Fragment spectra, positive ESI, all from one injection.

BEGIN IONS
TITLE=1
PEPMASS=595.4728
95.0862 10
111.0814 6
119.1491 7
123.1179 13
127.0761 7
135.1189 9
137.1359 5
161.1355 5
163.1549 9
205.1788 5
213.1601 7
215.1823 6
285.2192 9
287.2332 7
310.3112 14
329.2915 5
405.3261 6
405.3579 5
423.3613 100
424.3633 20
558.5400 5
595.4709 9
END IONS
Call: Small ions: 163.1549 C6H19N4O+, 127.0761 C7H11O2+, 123.1179 C9H15+, 111.0814 C7H11O+, 95.0862 C7H11+. No confident formula. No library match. Observed at 9.8 min.

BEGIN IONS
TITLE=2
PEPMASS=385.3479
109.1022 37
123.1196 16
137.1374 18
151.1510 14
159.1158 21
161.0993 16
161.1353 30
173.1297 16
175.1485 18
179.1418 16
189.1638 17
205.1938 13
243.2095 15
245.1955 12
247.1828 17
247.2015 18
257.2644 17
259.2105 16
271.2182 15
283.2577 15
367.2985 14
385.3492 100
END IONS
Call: Small ions: 109.1022 C8H13+. No confident formula. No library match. Observed at 9.1 min.

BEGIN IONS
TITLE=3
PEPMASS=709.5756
121.0988 7
149.1340 7
166.1332 6
189.1270 6 C13H17O+
189.1698 12
215.1779 9
241.1902 9
249.1871 5 C16H25O2+
267.1964 10 C16H27O3+
269.2177 7
285.2285 6
405.3494 11 C30H45+
419.3338 7 C30H43O+
421.3449 13 C30H45O+
423.3607 100 C30H47O+
424.3657 30
436.3313 6
439.3580 12 C30H47O2+
440.3695 8
573.4766 5
706.5068 7
707.5223 8
END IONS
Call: Ion formula probably C46H77O5+. Observed at 9.5 min.

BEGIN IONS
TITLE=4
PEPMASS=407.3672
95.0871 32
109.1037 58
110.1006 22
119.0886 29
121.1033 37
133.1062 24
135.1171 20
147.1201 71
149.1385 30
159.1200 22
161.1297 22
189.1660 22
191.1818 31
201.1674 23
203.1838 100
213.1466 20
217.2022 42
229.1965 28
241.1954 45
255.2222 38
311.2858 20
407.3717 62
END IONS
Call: Small ions: 149.1385 C5H17N4O+, 135.1171 C10H15+. No confident formula. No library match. Observed at 9.7 min.

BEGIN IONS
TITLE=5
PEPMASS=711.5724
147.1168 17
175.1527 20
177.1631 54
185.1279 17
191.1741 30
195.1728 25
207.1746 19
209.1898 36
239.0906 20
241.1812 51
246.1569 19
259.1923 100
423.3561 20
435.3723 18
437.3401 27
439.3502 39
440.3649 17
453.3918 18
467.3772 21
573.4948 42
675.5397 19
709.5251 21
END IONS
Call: Small ions: 147.1168 C11H15+. No confident formula. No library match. Observed at 9.3 min.

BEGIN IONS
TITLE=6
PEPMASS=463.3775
135.0817 11 C9H11O+
137.0594 39 C8H9O2+
139.0772 25
151.0741 10
153.0544 11 C8H9O3+
165.0577 14
167.0687 15
177.0909 100 C11H13O2+
178.0946 9
179.0722 22
181.0927 8
193.0904 8
203.1375 12
219.1381 9 C14H19O2+
277.2160 9 C18H29O2+
399.3608 10 C28H47O+ loss of CH2O2 + H2O
403.3467 14
404.3664 11 C27H48O2+•
417.3732 9 C28H49O2+ loss of CH2O2
418.3764 9
428.3677 8
445.3663 23 C29H49O3+ loss of H2O
END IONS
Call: Composition C29H51O4+; not identified further. A better scan would help confirm this. Observed at 9.0 min.
Ranked candidates for C29H50O4 [M+H]+: Alpha-Tocospiro A, CC(=O)C1(O)C(C)=C(C)C(=O)C12CCC(C)(CCCC(C)CCCC(C)CCCC(C)C)O2, p=24%; (3beta,22R,23R,24S)-3,22,23-Trihydroxystigmastan-6-one, CCC(C(C)C)C(O)C(O)C(C)C1CCC2C3CC(=O)C4CC(O)CCC4(C)C3CCC12C, p=4%; CC(=O)C12OC(C)(CCCC(C)CCCC(C)CCCC(C)C)CCC1(O)C(=O)C(C)=C2C, p=4%; not listed, p=68%

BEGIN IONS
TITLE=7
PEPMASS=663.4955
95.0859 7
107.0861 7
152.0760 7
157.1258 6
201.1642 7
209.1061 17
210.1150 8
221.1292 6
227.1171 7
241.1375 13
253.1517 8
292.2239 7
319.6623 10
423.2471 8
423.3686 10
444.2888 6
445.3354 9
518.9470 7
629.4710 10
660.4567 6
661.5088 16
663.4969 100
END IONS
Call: Small ions: 107.0861 C8H11+, 95.0859 C7H11+. No confident formula. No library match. Observed at 9.8 min.

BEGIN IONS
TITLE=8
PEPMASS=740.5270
109.1055 16
123.1194 21
189.1687 13
217.1230 12 C14H17O2+
262.1318 13
263.2436 34
306.2829 12
308.1524 12 C17H25O3P+•
423.3687 24
435.3239 15 C23H48O5P+
437.3386 31 C23H50O5P+
438.3582 16 C26H48NO4+
449.3394 12 C24H50O5P+
467.3477 16 C24H52O6P+
575.4288 21
576.4382 13
599.5070 100 C39H67O4+
600.5038 88
601.4982 12 C35H70O5P+
737.4607 14
737.5325 14
738.4833 17
END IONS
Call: Ion formula probably C41H75NO8P+. Observed at 9.5 min.

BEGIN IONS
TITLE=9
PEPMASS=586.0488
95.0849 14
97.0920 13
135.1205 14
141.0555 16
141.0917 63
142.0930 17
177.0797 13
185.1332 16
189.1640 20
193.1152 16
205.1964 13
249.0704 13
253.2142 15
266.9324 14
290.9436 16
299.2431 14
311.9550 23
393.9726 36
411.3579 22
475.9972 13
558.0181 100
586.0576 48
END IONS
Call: Precursor loses C2H4 to 558.0181. No confident formula. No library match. Observed at 9.2 min.

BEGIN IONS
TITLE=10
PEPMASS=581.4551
121.1019 12 C9H13+
133.1032 7
135.0825 7
135.1148 12
145.1026 12
161.1297 8
175.1086 10
189.1673 11
201.1632 8 C15H21+
205.1953 7 C15H25+
215.1818 11
227.1868 7
273.2253 7
285.2152 7
287.2390 14 C20H31O+
288.2543 7
327.2720 9
405.3546 16 C30H45+
423.3634 100 C30H47O+
424.3680 23
425.3673 7
581.4557 33 C38H61O4+ (precursor)
END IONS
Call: Ion formula probably C38H61O4+. Observed at 9.1 min.

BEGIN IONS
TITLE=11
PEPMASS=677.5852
147.1207 6
159.1194 9
164.1231 6
205.1979 7
215.1430 7 C15H19O+
225.1134 11
239.1271 5
253.1411 16
405.3569 8
406.3590 7
407.3640 11
421.3463 23 C30H45O+
437.3394 12 C30H45O2+
439.3577 100 C30H47O2+
440.3603 19
441.3617 6
635.4663 6
647.4594 52
648.4585 13
649.4683 10
675.5017 11
677.5885 11 C46H77O3+ (precursor)
END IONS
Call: Ion formula probably C46H77O3+. Observed at 9.9 min.

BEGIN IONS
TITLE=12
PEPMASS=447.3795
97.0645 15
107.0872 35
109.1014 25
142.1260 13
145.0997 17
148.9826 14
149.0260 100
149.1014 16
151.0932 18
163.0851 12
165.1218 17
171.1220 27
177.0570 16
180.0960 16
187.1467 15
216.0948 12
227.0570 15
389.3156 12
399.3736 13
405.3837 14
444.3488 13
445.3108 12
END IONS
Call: Small ions: 109.1014 C8H13+. No confident formula. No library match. Observed at 9.2 min.

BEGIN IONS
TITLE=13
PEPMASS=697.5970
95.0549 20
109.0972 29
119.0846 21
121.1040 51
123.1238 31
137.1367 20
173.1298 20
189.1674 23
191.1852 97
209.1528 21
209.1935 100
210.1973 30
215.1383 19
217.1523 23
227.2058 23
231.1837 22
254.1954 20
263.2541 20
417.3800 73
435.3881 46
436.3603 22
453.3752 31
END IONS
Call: No confident formula. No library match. Observed at 9.7 min.

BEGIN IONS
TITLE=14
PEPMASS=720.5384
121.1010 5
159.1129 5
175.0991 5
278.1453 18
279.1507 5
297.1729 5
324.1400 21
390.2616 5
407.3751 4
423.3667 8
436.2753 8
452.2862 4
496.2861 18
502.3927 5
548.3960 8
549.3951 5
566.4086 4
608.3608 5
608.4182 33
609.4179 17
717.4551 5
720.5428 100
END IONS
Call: Small ions: 121.1010 C9H13+. No confident formula. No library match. Observed at 9.9 min.

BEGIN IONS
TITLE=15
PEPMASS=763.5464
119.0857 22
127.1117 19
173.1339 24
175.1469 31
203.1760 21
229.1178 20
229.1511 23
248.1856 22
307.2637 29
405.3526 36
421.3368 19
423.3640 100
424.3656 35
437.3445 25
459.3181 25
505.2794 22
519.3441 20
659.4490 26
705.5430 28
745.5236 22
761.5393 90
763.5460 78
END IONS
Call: Small ions: 173.1339 C13H17+, 119.0857 C9H11+. No confident formula. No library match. Observed at 9.2 min.

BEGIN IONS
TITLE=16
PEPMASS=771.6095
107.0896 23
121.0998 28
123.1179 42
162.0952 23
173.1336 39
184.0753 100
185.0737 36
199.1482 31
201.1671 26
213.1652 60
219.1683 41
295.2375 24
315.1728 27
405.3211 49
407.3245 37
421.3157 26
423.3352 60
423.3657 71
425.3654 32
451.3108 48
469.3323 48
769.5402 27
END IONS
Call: Small ions: 173.1336 C13H17+, 123.1179 C9H15+. No confident formula. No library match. Observed at 9.1 min.

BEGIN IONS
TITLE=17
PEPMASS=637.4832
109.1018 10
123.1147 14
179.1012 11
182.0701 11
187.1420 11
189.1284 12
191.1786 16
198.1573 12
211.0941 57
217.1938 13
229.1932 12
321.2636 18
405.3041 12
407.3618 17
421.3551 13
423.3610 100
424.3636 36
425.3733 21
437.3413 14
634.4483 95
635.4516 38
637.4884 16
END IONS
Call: Small ions: 109.1018 C8H13+. No confident formula. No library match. Observed at 9.1 min.

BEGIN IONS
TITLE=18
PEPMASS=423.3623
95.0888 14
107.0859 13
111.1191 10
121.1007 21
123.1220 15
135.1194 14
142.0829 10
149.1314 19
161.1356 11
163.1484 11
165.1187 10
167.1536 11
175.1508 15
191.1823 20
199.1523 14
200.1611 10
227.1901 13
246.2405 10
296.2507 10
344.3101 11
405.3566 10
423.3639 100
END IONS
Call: Ion formula probably C30H47O+. Observed at 9.4 min.

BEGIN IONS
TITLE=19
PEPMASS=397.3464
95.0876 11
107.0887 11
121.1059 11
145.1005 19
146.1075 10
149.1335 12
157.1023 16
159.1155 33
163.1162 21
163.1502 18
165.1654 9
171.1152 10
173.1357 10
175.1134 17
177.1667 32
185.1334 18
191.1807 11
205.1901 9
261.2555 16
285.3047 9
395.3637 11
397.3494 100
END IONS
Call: Small ions: 157.1023 C12H13+, 149.1335 C11H17+. No confident formula. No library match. Observed at 9.4 min.

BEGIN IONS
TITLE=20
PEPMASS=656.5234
98.0745 13
117.0913 15 C6H13O2+
135.1141 12
161.1318 14 C12H17+
163.1576 17
181.0769 12
189.1668 16
193.0832 14
239.0884 12
246.1092 13
267.2208 13
278.1974 15 C13H28NO5+
287.2204 13 C16H31O4+
379.3369 12 C28H43+
389.2722 15
406.3578 23 C30H46+•
407.3643 17 C30H47+
411.3659 20
423.3643 100 C30H47O+
424.3763 38 C26H50NO3+
653.4519 13
653.5585 19
END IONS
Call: Ion formula probably C41H70NO5+. Observed at 9.3 min.

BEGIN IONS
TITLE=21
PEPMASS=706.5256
135.1177 7 C10H15+
137.1365 9
159.1211 7
173.1376 8
199.1471 7 C15H19+
205.2005 7
217.1989 8
281.2509 7
341.2828 7 C24H37O+
423.3652 47 C30H47O+
424.3664 13
437.3380 100
438.3449 36 C22H48NO7+
439.3580 23 C30H47O2+
453.3336 25
454.3466 8
482.2819 10
550.4073 7 C32H56NO6+
594.4015 23 C33H56NO8+
595.4049 8
671.5024 7
706.5240 46 C41H72NO8+ (precursor)
END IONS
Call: Ion formula probably C41H72NO8+. Observed at 9.8 min.

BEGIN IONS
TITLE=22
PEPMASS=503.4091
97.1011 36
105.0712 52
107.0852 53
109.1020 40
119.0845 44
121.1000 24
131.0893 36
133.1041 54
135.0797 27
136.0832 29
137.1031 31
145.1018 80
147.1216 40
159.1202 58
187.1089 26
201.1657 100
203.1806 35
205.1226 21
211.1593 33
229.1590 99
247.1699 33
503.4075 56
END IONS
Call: Ion formula probably C32H55O4+. Observed at 9.2 min.

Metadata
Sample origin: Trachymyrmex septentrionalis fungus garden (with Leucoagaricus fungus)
Mass spectrometer: maXis
Latitude and longitude as deposited: 34.68 N, 78.60 W
Health: healthy
Material: fungus garden
Setting: North Carolina (colony collection site)
Extract: dichloromethane-methanol 2:1
Method: UPLC C18 reversed phase, maXis Q-TOF, ESI positive
Project: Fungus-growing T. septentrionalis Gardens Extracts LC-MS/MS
